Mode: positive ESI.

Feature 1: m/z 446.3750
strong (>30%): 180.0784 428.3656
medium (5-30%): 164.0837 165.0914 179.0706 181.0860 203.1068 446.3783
Mass differences fit H2O to 428.3656. Ranked ion formulas (unconfirmed): C25H53NO3P+ (score 0.13, explains 90%). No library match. tR 680 s.

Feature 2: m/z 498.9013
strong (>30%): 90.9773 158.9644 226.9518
Reads as salt cluster ion (C7H3O10F6Na6+). tR 687 s.

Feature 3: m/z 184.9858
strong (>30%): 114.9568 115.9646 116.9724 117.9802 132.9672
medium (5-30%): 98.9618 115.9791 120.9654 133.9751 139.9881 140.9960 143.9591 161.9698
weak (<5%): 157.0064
Likely inorganic or metal-containing ion. tR 674 s.

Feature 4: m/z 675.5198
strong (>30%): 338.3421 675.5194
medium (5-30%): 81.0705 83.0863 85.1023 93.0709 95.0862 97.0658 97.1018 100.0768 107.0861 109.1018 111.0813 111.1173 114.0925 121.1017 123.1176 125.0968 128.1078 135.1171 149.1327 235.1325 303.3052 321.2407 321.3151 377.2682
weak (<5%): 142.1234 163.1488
Low-mass fragments fit 97.1018 C7H13+, 83.0863 C6H11+, 81.0705 C6H9+. No formula scored well. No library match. tR 667 s.

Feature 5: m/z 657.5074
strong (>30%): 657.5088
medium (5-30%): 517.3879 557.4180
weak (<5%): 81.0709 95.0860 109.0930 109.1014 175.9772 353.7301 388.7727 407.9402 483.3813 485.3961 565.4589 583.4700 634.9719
Low-mass fragments fit 109.1014 C8H13+, 95.0860 C7H11+. Ranked ion formulas (unconfirmed): C36H69N2O8+ (score 0.18, explains 68%); C39H70NaO6+ (score 0.16, explains 68%). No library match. tR 679 s.

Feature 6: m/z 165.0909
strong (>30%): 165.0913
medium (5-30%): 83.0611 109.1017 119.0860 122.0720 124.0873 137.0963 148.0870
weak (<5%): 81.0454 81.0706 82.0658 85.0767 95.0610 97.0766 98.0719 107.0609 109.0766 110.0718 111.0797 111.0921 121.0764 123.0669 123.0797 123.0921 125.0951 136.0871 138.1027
Mass differences fit CO to 137.0963, C2H2O to 123.0797, CH2O2 to 119.0860. Assigned ions: 137.0963 C9H13O+, 109.1017 C8H13+. The ion is C10H13O2+. Possibly formed in the source. tR 650 s.

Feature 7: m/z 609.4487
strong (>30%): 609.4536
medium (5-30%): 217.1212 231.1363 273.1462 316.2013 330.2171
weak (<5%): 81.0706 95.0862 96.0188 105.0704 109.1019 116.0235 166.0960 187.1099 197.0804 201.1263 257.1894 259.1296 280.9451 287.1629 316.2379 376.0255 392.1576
Low-mass fragments fit 96.0188 C3H2N3O+, 95.0862 C7H11+, 81.0706 C6H9+. No formula scored well. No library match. tR 662 s.

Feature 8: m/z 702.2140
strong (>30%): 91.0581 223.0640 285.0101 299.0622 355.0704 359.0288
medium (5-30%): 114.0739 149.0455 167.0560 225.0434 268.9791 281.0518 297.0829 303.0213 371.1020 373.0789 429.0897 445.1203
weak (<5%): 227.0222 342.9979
Likely siloxane background ion. tR 661 s.

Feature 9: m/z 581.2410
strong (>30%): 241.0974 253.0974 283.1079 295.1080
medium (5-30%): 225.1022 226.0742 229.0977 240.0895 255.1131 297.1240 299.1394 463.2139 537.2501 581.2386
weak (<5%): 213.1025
C33H33N4O6+; most likely C33H32N4O6 as [M+H]+. No structure assigned. Likely class: Tetrapyrroles and derivatives. tR 655 s.
Structure candidates for C33H32N4O6 [M+H]+, most likely first: C#CC1=C(C)C(=O)NC1=Cc1[nH]c(C=C2N=C(C=C3NC(=O)C(C=C)=C3C)C(C)=C2CCC(=O)O)c(CCC(=O)O)c1C (in silico), p=0.07; C=CC1=C(C)C(=Cc2[nH]c(C=C3NC(=O)C(C=CC(=O)O)=C3C)c(C)c2C=C)N=C1C=C1NC(=O)C(CCC(=O)O)=C1C (in silico), p=0.03; none of these, p=0.90

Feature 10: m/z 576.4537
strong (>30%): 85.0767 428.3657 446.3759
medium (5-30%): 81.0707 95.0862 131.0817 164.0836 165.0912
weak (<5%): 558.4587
Low-mass fragments fit 131.0817 C5H11N2O2+, 95.0862 C7H11+, 85.0767 C4H9N2+. No formula scored well. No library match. tR 654 s.

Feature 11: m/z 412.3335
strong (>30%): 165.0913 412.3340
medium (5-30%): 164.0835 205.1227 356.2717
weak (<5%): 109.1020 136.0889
Mass differences fit C4H8 to 356.2717. Low-mass fragments fit 109.1020 C8H13+. No formula scored well. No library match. tR 686 s.

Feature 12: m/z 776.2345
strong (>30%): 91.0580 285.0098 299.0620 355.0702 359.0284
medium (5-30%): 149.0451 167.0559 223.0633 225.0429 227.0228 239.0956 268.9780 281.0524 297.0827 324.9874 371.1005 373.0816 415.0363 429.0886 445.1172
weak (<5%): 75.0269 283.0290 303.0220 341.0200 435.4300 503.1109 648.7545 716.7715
Likely siloxane background ion. tR 679 s.

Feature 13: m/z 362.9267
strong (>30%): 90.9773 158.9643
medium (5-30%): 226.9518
Reads as salt cluster ion (C5H5O10Na6+). tR 686 s.

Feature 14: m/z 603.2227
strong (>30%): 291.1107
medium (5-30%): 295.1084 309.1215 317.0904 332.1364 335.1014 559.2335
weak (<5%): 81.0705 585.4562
Mass differences fit CO2 to 559.2335. Best ion formula, uncertain: C33H32N4NaO6+. Another ion of the same compound would help confirm this. tR 655 s.

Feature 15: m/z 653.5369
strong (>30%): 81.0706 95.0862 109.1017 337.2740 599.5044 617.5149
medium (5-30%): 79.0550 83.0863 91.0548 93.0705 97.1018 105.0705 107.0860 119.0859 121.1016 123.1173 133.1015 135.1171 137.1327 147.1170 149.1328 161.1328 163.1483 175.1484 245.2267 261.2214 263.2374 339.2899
Mass differences fit 2 H2O to 617.5149, 3 H2O to 599.5044. Best ion formula, uncertain: C39H73O7+. tR 656 s.

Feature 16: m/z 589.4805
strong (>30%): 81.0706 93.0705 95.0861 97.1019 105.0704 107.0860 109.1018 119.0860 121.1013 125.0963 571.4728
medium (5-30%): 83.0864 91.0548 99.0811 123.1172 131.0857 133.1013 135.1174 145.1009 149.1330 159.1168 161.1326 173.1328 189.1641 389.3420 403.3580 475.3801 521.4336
Mass differences fit H2O to 571.4728. Best ion formula, uncertain: C37H65O5+. Another ion of the same compound would help confirm this. tR 683 s.

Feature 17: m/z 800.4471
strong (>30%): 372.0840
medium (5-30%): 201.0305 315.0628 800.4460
Best ion formula, uncertain: C41H67N3NaO9S+. tR 648 s.
Structure candidates for C41H67N3O9S [M+Na]+, most likely first: CC(=O)NC(CCC(=O)NC(CSCc1c(O)c(C)c(C)c2c1CCC(C)(CCCC(C)CCCC(C)CCCC(C)C)O2)C(=O)NCC(=O)O)C(=O)O (in silico), p=0.14; none of these, p=0.86

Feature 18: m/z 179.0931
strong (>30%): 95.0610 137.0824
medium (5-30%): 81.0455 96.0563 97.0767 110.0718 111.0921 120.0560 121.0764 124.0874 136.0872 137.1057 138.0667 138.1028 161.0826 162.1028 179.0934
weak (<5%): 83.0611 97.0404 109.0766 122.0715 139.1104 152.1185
Mass differences fit C2H2O to 137.0824, HNCO to 136.0872. C8H11N4O+; most likely C8H10N4O as [M+H]+. No structure assigned. tR 665 s.

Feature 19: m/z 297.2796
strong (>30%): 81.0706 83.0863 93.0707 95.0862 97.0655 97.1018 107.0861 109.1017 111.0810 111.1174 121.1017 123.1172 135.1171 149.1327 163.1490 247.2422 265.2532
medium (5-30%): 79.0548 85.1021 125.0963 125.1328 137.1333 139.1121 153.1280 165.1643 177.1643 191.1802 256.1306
Mass differences fit CH4O to 265.2532. Assigned ions: 247.2422 C18H31+, 135.1171 C10H15+. C19H37O2+; most likely C19H36O2 as [M+H]+. No structure assigned. Likely class: Fatty Acyls. tR 666 s.

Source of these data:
Organism or sample type: Mus musculus
MS platform: Q Exactive
Study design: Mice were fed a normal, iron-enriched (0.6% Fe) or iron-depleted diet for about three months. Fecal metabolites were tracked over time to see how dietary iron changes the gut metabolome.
Material: feces
Extract: methanol-water (4:1)
Method: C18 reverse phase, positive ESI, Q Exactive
Health: healthy
Study: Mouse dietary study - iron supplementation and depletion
Keywords: Dietary study, iron, metals
